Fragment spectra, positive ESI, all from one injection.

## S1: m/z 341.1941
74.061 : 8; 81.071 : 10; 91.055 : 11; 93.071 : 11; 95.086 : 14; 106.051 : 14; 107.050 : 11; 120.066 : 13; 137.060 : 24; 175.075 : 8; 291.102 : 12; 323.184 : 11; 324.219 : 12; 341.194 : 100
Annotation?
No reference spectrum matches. No formula scored well. Mass differences fit H2O to 323.184. Fragments with one fitting formula: 120.066 C4H10NO3+, 107.050 C7H7O+, 106.051 C3H8NO3+, 95.086 C7H11+, 93.071 C7H9+, 91.055 C7H7+, 81.071 C6H9+, 74.061 C3H8NO+. Often a marker: 91.055 (benzyl or tropylium); isomers are possible. Retention time: 12.6 min.

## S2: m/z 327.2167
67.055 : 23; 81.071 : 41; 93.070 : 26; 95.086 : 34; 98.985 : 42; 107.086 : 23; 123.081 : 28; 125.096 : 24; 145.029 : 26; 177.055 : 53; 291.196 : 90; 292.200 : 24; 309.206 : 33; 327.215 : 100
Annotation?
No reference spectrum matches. No formula scored well. Mass differences fit H2O to 309.206, 2 H2O to 291.196. Fragments with one fitting formula: 125.096 C8H13O+, 123.081 C8H11O+, 107.086 C8H11+, 95.086 C7H11+, 93.070 C7H9+, 81.071 C6H9+, 67.055 C5H7+. Retention time: 12.6 min.

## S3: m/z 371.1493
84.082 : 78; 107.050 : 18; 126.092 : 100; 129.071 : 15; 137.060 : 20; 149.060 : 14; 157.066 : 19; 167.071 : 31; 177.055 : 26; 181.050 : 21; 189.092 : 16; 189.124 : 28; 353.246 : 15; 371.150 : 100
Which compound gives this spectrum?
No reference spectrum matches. No formula scored well. Fragments with one fitting formula: 129.071 C10H9+, 126.092 C7H12NO+, 107.050 C7H7O+, 84.082 C5H10N+. Often a marker: 84.082 (lysine or pipecolate immonium); isomers are possible. Retention time: 12.6 min.

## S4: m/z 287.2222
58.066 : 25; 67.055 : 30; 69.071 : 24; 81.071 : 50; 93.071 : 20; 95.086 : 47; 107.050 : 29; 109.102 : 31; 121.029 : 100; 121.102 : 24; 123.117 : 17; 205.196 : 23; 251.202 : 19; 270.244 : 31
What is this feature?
Likely formula C16H30O4 ([M+H]+, ion C16H31O4+). Retention time: 12.6 min.
Peaks: m/z 67.055 C5H7+; m/z 69.071 C5H9+; m/z 81.071 C6H9+; m/z 93.071 C7H9+; m/z 95.086 C7H11+; m/z 107.050 C7H7O+; m/z 109.102 C8H13+; m/z 121.102 C9H13+; m/z 123.117 C9H15+; m/z 205.196 C15H25+; m/z 251.202 C16H27O2+

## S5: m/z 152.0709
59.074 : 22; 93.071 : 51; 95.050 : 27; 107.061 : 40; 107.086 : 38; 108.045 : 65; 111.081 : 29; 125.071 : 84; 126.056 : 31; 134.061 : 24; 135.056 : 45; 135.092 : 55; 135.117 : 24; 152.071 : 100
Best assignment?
Composition C8H10NO2+; not identified further. Retention time: 12.6 min.

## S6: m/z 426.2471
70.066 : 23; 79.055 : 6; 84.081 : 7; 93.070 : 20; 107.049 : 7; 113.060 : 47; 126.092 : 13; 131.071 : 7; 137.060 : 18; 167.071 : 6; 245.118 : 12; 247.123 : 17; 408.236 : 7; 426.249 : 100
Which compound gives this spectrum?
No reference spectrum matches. No formula scored well. Fragments with one fitting formula: 131.071 C6H11O3+, 126.092 C7H12NO+, 113.060 C6H9O2+, 107.049 C7H7O+, 93.070 C7H9+, 84.081 C5H10N+, 79.055 C6H7+. Retention time: 12.7 min.

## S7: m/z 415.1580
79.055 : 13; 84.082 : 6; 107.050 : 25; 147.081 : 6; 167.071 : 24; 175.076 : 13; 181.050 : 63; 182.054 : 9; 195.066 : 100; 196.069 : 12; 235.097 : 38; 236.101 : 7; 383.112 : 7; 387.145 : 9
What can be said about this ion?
Likely formula C17H28O10 ([M+Na]+, ion C17H28NaO10+). This ion alone may not settle the call. Retention time: 12.7 min.
Peaks: m/z 79.055 C6H7+; m/z 107.050 C7H7O+; m/z 147.081 C10H11O+; m/z 167.071 C9H11O3+; m/z 175.076 C11H11O2+; m/z 181.050 C9H9O4+; m/z 195.066 C10H11O4+

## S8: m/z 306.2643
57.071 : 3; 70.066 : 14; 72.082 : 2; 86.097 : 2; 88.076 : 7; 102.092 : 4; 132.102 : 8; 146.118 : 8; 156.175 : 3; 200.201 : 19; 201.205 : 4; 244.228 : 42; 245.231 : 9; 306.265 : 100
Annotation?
Tentatively 2-[2-[2-(2-hydroxyethoxy)ethyl-octylamino]ethoxy]ethanol, CCCCCCCCN(CCOCCO)CCOCCO (C16H35NO4, [M+H]+). Retention time: 12.7 min.
Candidates for C16H35NO4 [M+H]+, with the chance of each: 2-[2-[2-(2-hydroxyethoxy)ethyl-octylamino]ethoxy]ethanol, CCCCCCCCN(CCOCCO)CCOCCO: 0.59; not listed: 0.41
Peaks: m/z 57.071 C4H9+; m/z 70.066 C4H8N+; m/z 72.082 C4H10N+; m/z 86.097 C5H12N+; m/z 88.076 C4H10NO+; m/z 102.092 C5H12NO+; m/z 132.102 C6H14NO2+; m/z 146.118 C7H16NO2+; m/z 156.175 C10H22N+; m/z 200.201 C12H26NO+; m/z 244.228 C14H30NO2+; m/z 306.265 C16H36NO4+ (precursor)

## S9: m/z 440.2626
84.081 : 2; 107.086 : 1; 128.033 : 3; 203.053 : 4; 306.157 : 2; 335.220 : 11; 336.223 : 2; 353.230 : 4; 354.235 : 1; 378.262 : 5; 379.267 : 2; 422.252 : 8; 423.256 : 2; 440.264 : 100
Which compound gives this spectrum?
Likely formula C21H39NO7 ([M+Na]+, ion C21H39NNaO7+). Retention time: 12.7 min.

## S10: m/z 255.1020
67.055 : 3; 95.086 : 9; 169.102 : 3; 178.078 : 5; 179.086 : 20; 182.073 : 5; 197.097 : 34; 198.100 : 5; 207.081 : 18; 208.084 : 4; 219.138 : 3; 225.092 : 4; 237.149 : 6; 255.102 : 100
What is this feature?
Likely formula C16H14O3 ([M+H]+, ion C16H15O3+). Retention time: 12.7 min.
Peaks: m/z 67.055 C5H7+; m/z 169.102 C13H13+; m/z 178.078 C14H10+•; m/z 179.086 C14H11+; m/z 182.073 C13H10O+•; m/z 197.097 C14H13O+; m/z 207.081 C15H11O+; m/z 225.092 C15H13O2+; m/z 255.102 C16H15O3+ (precursor)

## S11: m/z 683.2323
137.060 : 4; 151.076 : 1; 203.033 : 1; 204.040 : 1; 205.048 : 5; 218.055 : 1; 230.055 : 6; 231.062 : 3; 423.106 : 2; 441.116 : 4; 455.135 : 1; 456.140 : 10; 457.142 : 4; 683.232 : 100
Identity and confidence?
Likely formula C33H40O14 ([M+Na]+, ion C33H40NaO14+). Retention time: 12.7 min.

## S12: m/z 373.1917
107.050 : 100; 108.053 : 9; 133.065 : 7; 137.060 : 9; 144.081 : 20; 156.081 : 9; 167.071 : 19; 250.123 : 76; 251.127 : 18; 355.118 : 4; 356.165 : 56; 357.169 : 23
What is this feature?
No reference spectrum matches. Formula candidates: C16H29N4O4S+, score 0.15. Mass differences fit NH3 to 356.165. Fragments with one fitting formula: 156.081 C11H10N+, 144.081 C10H10N+, 107.050 C7H7O+. Retention time: 12.7 min.

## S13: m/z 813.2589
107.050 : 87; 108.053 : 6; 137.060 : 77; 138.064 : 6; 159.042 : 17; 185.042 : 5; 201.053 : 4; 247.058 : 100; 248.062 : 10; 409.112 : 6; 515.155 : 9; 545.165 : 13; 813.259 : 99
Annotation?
Likely formula C38H46O18 ([M+Na]+, ion C38H46NaO18+). Retention time: 12.7 min.
Peaks: m/z 107.050 C7H7O+; m/z 137.060 C8H9O2+; m/z 159.042 C8H8NaO2+; m/z 185.042 C6H10NaO5+; m/z 247.058 C11H12NaO5+; m/z 409.112 C17H22NaO10+; m/z 515.155 C24H28NaO11+; m/z 545.165 C25H30NaO12+; m/z 813.259 C38H46NaO18+ (precursor)

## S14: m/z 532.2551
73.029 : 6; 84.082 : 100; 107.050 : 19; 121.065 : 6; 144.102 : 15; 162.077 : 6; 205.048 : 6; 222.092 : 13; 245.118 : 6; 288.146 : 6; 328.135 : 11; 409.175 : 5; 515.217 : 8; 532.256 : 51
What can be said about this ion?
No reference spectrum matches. No formula scored well. Fragments with one fitting formula: 162.077 C6H12NO4+, 144.102 C7H14NO2+, 121.065 C8H9O+, 107.050 C7H7O+, 84.082 C5H10N+, 73.029 C3H5O2+. Often a marker: 84.082 (lysine or pipecolate immonium); isomers are possible. Retention time: 12.7 min.

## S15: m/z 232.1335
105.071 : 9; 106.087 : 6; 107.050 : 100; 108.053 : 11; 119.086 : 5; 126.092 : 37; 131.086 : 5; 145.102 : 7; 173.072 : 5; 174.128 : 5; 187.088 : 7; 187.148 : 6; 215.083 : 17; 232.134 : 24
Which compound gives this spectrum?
Likely formula C14H17NO2 ([M+H]+, ion C14H18NO2+). Retention time: 12.7 min.
Peaks: m/z 105.071 C8H9+; m/z 106.087 C4H12NO2+; m/z 107.050 C7H7O+; m/z 119.086 C9H11+; m/z 126.092 C7H12NO+; m/z 131.086 C10H11+; m/z 145.102 C11H13+; m/z 174.128 C12H16N+; m/z 232.134 C14H18NO2+ (precursor)

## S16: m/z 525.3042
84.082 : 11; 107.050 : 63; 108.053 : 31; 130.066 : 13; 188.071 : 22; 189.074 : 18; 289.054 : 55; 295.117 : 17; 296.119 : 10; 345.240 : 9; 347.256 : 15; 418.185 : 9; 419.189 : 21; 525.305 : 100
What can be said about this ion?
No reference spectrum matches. No formula scored well. Fragments with one fitting formula: 130.066 C9H8N+, 107.050 C7H7O+, 84.082 C5H10N+. Often a marker: 130.066 (indole methylene), 84.082 (lysine or pipecolate immonium); isomers are possible. Retention time: 12.7 min.

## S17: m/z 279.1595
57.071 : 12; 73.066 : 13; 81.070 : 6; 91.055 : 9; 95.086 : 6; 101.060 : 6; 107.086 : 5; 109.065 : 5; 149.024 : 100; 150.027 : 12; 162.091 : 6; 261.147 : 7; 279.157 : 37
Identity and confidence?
Likely formula C16H22O4 ([M+H]+, ion C16H23O4+). Retention time: 12.7 min.
Candidates for C16H22O4 [M+H]+, with the chance of each: Dibutyl phthalate, CCCCOC(=O)c1ccccc1C(=O)OCCCC: 0.16; Diisobutyl phthalate, CC(C)COC(=O)c1ccccc1C(=O)OCC(C)C: 0.11; Butyl isobutyl phthalate, CCCCOC(=O)c1ccccc1C(=O)OCC(C)C: 0.03; not listed: 0.70
Peaks: m/z 57.071 C4H9+; m/z 73.066 C4H9O+; m/z 81.070 C6H9+; m/z 91.055 C7H7+; m/z 95.086 C7H11+; m/z 101.060 C5H9O2+; m/z 107.086 C8H11+; m/z 109.065 C7H9O+; m/z 149.024 C8H5O3+

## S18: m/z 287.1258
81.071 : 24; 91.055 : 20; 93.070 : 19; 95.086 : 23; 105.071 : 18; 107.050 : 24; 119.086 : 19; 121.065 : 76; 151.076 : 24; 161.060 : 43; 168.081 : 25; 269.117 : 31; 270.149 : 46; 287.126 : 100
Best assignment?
Likely formula C15H20O4 ([M+Na]+, ion C15H20NaO4+). Retention time: 12.7 min.
Peaks: m/z 81.071 C6H9+; m/z 91.055 C7H7+; m/z 93.070 C7H9+; m/z 95.086 C7H11+; m/z 105.071 C8H9+; m/z 107.050 C7H7O+; m/z 119.086 C9H11+; m/z 121.065 C8H9O+; m/z 151.076 C9H11O2+; m/z 161.060 C10H9O2+; m/z 287.126 C15H20NaO4+ (precursor)

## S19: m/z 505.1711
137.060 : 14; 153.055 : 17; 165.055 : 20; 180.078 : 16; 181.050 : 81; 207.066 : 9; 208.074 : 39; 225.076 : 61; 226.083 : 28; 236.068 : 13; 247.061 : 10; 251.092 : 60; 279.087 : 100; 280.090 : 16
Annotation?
Tentative composition C25H29O11+. Retention time: 12.7 min.
Peaks: m/z 137.060 C8H9O2+; m/z 153.055 C8H9O3+; m/z 165.055 C9H9O3+; m/z 180.078 C10H12O3+•; m/z 181.050 C9H9O4+; m/z 207.066 C11H11O4+; m/z 208.074 C11H12O4+•; m/z 225.076 C11H13O5+; m/z 236.068 C12H12O5+•; m/z 247.061 C13H11O5+; m/z 251.092 C13H15O5+; m/z 279.087 C14H15O6+

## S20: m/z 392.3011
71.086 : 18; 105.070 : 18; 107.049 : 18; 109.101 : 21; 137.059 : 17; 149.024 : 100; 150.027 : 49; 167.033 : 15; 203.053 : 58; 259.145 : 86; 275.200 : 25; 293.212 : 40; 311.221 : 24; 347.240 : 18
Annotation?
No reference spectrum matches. No formula scored well. Fragments with one fitting formula: 149.024 C8H5O3+, 105.070 C8H9+, 71.086 C5H11+. Often a marker: 149.024 (phthalate); isomers are possible. Retention time: 12.7 min.

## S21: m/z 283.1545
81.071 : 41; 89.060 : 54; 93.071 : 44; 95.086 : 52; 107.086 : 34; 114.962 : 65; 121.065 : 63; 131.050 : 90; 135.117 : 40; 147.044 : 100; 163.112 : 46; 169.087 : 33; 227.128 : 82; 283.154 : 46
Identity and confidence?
Likely formula C15H22O5 ([M+H]+, ion C15H23O5+). Retention time: 12.7 min.
Peaks: m/z 81.071 C6H9+; m/z 89.060 C4H9O2+; m/z 93.071 C7H9+; m/z 95.086 C7H11+; m/z 107.086 C8H11+; m/z 121.065 C8H9O+; m/z 131.050 C9H7O+; m/z 135.117 C10H15+; m/z 147.044 C9H7O2+; m/z 163.112 C11H15O+; m/z 169.087 C9H13O3+; m/z 227.128 C12H19O4+; m/z 283.154 C15H23O5+ (precursor)

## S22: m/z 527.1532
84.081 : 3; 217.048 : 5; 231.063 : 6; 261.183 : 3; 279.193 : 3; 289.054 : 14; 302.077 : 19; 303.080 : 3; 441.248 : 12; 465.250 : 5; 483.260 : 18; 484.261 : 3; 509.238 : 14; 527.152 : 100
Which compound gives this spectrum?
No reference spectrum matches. No formula scored well. Fragments with one fitting formula: 84.081 C5H10N+. Often a marker: 84.081 (lysine or pipecolate immonium); isomers are possible. Retention time: 12.8 min.

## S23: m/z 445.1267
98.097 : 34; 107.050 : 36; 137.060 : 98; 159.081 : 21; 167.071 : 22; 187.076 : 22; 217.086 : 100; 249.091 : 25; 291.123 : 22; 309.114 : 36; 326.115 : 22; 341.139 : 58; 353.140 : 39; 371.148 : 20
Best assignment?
Likely formula C21H26O8 ([M+K]+, ion C21H26KO8+). This ion alone may not settle the call. Retention time: 12.8 min.
Peaks: m/z 107.050 C7H7O+; m/z 137.060 C8H9O2+; m/z 159.081 C11H11O+; m/z 167.071 C9H11O3+; m/z 187.076 C12H11O2+; m/z 217.086 C13H13O3+; m/z 309.114 C19H17O4+; m/z 353.140 C21H21O5+

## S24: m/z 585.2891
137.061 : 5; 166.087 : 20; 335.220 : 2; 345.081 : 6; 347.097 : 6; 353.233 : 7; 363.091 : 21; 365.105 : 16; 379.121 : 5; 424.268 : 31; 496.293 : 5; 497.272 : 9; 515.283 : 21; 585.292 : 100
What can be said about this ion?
Likely formula C27H46O12 ([M+Na]+, ion C27H46NaO12+). Retention time: 12.8 min.

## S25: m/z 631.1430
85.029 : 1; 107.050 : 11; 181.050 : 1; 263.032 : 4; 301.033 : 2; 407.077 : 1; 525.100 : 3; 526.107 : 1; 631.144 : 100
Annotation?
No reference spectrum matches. No formula scored well. Fragments with one fitting formula: 107.050 C7H7O+, 85.029 C4H5O2+. Retention time: 12.8 min.

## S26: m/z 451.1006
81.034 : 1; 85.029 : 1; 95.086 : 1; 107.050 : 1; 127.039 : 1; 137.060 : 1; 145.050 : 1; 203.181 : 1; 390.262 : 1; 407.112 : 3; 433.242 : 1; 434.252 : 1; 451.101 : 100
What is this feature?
Tentative composition C22H20NaO9+. A better scan would help confirm this. Retention time: 12.8 min.
Peaks: m/z 81.034 C5H5O+; m/z 85.029 C4H5O2+; m/z 95.086 C7H11+; m/z 107.050 C7H7O+; m/z 127.039 C6H7O3+; m/z 137.060 C8H9O2+; m/z 145.050 C6H9O4+; m/z 407.112 C21H20NaO7+; m/z 451.101 C22H20NaO9+ (precursor)

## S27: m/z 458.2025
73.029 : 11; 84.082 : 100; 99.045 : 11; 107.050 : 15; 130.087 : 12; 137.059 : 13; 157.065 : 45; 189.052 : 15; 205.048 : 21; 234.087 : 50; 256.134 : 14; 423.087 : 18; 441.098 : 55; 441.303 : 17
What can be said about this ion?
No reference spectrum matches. No formula scored well. Fragments with one fitting formula: 157.065 C11H9O+, 130.087 C6H12NO2+, 107.050 C7H7O+, 99.045 C5H7O2+, 84.082 C5H10N+, 73.029 C3H5O2+. Often a marker: 84.082 (lysine or pipecolate immonium); isomers are possible. Retention time: 12.8 min.

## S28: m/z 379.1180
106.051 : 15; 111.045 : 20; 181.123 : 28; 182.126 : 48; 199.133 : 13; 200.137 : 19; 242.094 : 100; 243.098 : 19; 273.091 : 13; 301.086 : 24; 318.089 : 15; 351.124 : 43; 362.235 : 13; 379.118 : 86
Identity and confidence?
Tentative composition C22H19O6+. Retention time: 12.8 min.

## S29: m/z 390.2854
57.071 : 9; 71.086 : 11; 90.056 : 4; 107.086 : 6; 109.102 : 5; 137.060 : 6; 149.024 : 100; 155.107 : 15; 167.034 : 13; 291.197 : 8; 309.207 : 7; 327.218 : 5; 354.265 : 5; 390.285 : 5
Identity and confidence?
Tentative composition C20H40NO6+. This spectrum alone may not be enough to confirm it. Retention time: 12.8 min.
Peaks: m/z 57.071 C4H9+; m/z 71.086 C5H11+; m/z 107.086 C8H11+; m/z 109.102 C8H13+; m/z 137.060 C8H9O2+; m/z 149.024 C8H5O3+; m/z 155.107 C9H15O2+; m/z 167.034 C8H7O4+; m/z 291.197 C18H27O3+; m/z 309.207 C18H29O4+; m/z 327.218 C18H31O5+; m/z 354.265 C20H36NO4+; m/z 390.285 C20H40NO6+ (precursor)

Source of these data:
Organism: Cyrtopodium glutiniferum
Acquired on: Q Exactive Plus
Study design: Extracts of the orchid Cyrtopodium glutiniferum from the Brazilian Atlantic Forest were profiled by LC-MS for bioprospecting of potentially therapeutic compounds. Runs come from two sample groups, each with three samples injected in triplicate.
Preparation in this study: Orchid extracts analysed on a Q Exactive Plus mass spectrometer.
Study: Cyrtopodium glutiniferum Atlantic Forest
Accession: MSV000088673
